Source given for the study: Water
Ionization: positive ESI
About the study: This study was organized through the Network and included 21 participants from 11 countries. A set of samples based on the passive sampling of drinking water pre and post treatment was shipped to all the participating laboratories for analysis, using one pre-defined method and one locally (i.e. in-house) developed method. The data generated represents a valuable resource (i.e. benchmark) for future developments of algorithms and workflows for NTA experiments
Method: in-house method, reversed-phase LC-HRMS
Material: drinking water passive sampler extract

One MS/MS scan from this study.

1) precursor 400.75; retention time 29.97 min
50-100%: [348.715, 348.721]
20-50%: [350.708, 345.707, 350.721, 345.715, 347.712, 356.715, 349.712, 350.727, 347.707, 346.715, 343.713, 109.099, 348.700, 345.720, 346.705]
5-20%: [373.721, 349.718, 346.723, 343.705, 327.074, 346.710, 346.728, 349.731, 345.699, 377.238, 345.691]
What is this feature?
Likely inorganic or metal-containing ion.
